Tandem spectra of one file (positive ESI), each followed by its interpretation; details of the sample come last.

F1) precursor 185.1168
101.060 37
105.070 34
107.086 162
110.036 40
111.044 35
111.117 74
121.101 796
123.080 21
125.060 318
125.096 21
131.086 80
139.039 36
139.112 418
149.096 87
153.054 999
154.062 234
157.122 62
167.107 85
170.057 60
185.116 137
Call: Low-mass fragments fit 167.107 C10H15O2+, 157.122 C9H17O2+, 139.112 C9H15O+, 125.060 C7H9O2+, 111.117 C8H15+, 107.086 C8H11+. No confident formula. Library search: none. Elutes at 3.0 min.

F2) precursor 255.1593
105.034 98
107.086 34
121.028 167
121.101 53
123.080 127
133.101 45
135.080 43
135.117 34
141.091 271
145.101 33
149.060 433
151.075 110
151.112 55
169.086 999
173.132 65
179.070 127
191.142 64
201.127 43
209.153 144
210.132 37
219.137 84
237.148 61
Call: Low-mass fragments fit 151.112 C10H15O+, 141.091 C8H13O2+, 123.080 C8H11O+. No confident formula. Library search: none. Elutes at 3.1 min.

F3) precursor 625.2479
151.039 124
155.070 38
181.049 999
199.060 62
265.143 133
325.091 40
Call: No confident formula. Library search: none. Elutes at 3.1 min.

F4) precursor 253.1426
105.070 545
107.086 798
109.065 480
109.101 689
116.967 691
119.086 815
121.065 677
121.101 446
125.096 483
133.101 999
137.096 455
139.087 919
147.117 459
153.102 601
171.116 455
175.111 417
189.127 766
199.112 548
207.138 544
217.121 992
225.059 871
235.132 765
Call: Low-mass fragments fit 147.117 C11H15+, 137.096 C9H13O+, 133.101 C10H13+, 125.096 C8H13O+, 121.065 C8H9O+, 119.086 C9H11+, 109.101 C8H13+, 109.065 C7H9O+, 107.086 C8H11+. No confident formula. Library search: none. Elutes at 3.1 min.

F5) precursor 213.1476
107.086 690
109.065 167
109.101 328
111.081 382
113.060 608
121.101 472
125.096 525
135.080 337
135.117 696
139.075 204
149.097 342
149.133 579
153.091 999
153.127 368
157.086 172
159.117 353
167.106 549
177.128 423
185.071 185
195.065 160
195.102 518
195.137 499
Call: Low-mass fragments fit 157.086 C8H13O3+, 153.127 C10H17O+, 149.133 C11H17+, 139.075 C8H11O2+, 135.117 C10H15+, 125.096 C8H13O+, 113.060 C6H9O2+, 111.081 C7H11O+, 109.101 C8H13+, 109.065 C7H9O+, 107.086 C8H11+. No confident formula. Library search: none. Elutes at 3.1 min.

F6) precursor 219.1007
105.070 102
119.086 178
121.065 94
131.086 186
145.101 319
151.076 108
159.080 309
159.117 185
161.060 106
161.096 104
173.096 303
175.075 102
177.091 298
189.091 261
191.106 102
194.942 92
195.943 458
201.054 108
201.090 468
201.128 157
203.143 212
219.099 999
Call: Low-mass fragments fit 161.096 C11H13O+, 159.117 C12H15+, 151.076 C9H11O2+, 145.101 C11H13+, 131.086 C10H11+, 121.065 C8H9O+, 119.086 C9H11+, 105.070 C8H9+. No confident formula. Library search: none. Elutes at 3.2 min.

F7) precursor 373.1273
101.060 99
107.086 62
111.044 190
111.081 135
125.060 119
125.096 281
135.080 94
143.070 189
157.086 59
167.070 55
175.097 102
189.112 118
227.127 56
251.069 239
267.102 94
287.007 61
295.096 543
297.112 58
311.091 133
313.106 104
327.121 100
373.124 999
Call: Low-mass fragments fit 157.086 C8H13O3+, 143.070 C7H11O3+, 135.080 C9H11O+, 125.096 C8H13O+, 125.060 C7H9O2+, 111.081 C7H11O+, 111.044 C6H7O2+, 107.086 C8H11+, 101.060 C5H9O2+. No confident formula. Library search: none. Elutes at 3.2 min.

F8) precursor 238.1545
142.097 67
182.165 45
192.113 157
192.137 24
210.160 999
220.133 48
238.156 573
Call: Low-mass fragments fit 142.097 C6H12N3O+. No confident formula. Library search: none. Elutes at 3.3 min.

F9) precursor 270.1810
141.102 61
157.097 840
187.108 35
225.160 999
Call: Low-mass fragments fit 157.097 C7H13N2O2+, 141.102 C7H13N2O+. No confident formula. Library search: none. Elutes at 3.3 min.

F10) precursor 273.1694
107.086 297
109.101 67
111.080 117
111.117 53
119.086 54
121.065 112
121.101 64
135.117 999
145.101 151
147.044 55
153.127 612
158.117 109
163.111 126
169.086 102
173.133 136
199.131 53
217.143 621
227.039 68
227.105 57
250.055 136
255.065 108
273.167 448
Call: Low-mass fragments fit 169.086 C9H13O3+, 153.127 C10H17O+, 135.117 C10H15+, 111.117 C8H15+, 111.080 C7H11O+, 109.101 C8H13+, 107.086 C8H11+. No confident formula. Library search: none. Elutes at 3.4 min.

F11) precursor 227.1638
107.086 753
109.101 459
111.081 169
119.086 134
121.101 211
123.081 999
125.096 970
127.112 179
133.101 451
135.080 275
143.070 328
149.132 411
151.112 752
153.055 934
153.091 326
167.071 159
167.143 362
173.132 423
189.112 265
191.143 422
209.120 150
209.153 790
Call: Low-mass fragments fit 167.143 C11H19O+, 151.112 C10H15O+, 149.132 C11H17+, 143.070 C7H11O3+, 127.112 C8H15O+, 125.096 C8H13O+, 123.081 C8H11O+, 111.081 C7H11O+, 109.101 C8H13+, 107.086 C8H11+. No confident formula. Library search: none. Elutes at 3.6 min.

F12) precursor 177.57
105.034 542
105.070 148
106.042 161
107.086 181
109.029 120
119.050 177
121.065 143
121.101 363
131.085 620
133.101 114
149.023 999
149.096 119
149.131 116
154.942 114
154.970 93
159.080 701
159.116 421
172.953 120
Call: No confident formula. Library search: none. Elutes at 3.6 min.

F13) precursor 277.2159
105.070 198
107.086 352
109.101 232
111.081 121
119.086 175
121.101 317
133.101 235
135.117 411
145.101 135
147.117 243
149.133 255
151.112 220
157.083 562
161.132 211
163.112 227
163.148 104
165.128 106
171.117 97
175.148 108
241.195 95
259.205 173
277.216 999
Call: Low-mass fragments fit 165.128 C11H17O+, 163.148 C12H19+, 163.112 C11H15O+, 161.132 C12H17+, 151.112 C10H15O+, 149.133 C11H17+, 147.117 C11H15+, 145.101 C11H13+, 135.117 C10H15+, 133.101 C10H13+, 119.086 C9H11+, 111.081 C7H11O+, 109.101 C8H13+, 107.086 C8H11+, 105.070 C8H9+. No confident formula. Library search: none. Elutes at 3.7 min.

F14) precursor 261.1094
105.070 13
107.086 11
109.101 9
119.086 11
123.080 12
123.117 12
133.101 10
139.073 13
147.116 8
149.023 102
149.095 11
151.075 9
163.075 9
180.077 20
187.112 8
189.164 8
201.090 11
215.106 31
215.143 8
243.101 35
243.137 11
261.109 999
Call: Low-mass fragments fit 147.116 C11H15+, 133.101 C10H13+, 123.117 C9H15+, 123.080 C8H11O+, 119.086 C9H11+, 109.101 C8H13+, 107.086 C8H11+, 105.070 C8H9+. No confident formula. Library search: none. Elutes at 3.7 min.

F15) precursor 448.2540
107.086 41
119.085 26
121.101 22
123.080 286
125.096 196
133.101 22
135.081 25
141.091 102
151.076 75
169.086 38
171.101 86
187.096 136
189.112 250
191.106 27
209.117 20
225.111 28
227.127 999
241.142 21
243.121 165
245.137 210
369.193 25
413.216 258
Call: Low-mass fragments fit 171.101 C9H15O3+, 151.076 C9H11O2+, 141.091 C8H13O2+, 125.096 C8H13O+, 123.080 C8H11O+. No confident formula. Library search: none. Elutes at 3.8 min.

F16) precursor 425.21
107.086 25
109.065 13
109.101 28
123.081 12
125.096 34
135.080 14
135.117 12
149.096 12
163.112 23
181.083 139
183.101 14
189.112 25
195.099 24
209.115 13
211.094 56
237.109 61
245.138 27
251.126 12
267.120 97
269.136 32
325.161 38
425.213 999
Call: Low-mass fragments fit 163.112 C11H15O+, 149.096 C10H13O+, 135.117 C10H15+, 135.080 C9H11O+, 125.096 C8H13O+, 123.081 C8H11O+, 109.101 C8H13+, 109.065 C7H9O+, 107.086 C8H11+. No confident formula. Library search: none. Elutes at 3.8 min.

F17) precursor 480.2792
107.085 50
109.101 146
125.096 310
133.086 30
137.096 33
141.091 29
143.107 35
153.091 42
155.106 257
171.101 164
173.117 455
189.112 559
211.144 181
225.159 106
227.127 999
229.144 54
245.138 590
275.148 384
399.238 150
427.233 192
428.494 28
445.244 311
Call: Low-mass fragments fit 173.117 C9H17O3+, 171.101 C9H15O3+, 155.106 C9H15O2+, 125.096 C8H13O+, 109.101 C8H13+. No confident formula. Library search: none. Elutes at 3.8 min.

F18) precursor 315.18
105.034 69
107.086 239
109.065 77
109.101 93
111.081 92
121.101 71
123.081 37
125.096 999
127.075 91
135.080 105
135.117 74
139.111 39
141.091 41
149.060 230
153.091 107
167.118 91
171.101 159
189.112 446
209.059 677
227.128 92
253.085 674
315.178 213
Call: Low-mass fragments fit 171.101 C9H15O3+, 167.118 C9H15N2O+, 153.091 C9H13O2+, 135.117 C10H15+, 135.080 C9H11O+, 127.075 C7H11O2+, 125.096 C8H13O+, 111.081 C7H11O+, 109.101 C8H13+, 109.065 C7H9O+, 107.086 C8H11+. No confident formula. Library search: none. Elutes at 3.8 min.

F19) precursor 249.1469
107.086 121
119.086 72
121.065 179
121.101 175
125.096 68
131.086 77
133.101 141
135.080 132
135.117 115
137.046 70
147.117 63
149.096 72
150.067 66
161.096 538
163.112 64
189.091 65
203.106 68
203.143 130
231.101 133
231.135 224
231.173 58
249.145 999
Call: Low-mass fragments fit 163.112 C11H15O+, 149.096 C10H13O+, 147.117 C11H15+, 137.046 C5H5N4O+, 135.117 C10H15+, 135.080 C9H11O+, 133.101 C10H13+, 131.086 C10H11+, 125.096 C8H13O+, 121.065 C8H9O+, 119.086 C9H11+, 107.086 C8H11+. No confident formula. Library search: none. Elutes at 3.9 min.

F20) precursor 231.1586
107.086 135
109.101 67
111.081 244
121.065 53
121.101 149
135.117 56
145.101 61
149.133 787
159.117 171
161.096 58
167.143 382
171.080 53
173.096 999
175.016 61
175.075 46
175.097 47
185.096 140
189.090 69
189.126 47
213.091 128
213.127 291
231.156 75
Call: Low-mass fragments fit 167.143 C11H19O+, 111.081 C7H11O+, 109.101 C8H13+. No confident formula. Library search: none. Elutes at 3.9 min.

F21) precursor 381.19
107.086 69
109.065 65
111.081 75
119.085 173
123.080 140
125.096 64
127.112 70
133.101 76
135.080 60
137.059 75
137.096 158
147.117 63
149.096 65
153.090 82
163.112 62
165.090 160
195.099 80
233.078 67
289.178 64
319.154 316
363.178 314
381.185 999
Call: Low-mass fragments fit 163.112 C11H15O+, 149.096 C10H13O+, 147.117 C11H15+, 137.096 C9H13O+, 135.080 C9H11O+, 133.101 C10H13+, 127.112 C8H15O+, 125.096 C8H13O+, 123.080 C8H11O+, 119.085 C9H11+, 111.081 C7H11O+, 109.065 C7H9O+, 107.086 C8H11+. No confident formula. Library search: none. Elutes at 3.9 min.

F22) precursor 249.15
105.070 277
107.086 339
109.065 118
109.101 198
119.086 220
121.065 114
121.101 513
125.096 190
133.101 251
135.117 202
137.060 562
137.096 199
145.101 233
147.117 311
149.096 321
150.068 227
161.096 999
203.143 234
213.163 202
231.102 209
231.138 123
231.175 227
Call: Low-mass fragments fit 149.096 C10H13O+, 147.117 C11H15+, 145.101 C11H13+, 137.096 C9H13O+, 137.060 C8H9O2+, 135.117 C10H15+, 133.101 C10H13+, 125.096 C8H13O+, 121.065 C8H9O+, 119.086 C9H11+, 109.101 C8H13+, 109.065 C7H9O+, 107.086 C8H11+. No confident formula. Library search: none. Elutes at 4.0 min.

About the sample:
The study covers: Homo sapiens, Felis catus
MS platform: qExactive
Study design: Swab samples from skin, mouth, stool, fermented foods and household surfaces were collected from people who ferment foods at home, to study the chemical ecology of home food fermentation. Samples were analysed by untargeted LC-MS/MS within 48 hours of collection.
Extract: 70% methanol swab extract
Method: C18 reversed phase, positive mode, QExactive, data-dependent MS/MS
Title: Fermentation Festival Samples GNPS
Keywords: Fermentation
MassIVE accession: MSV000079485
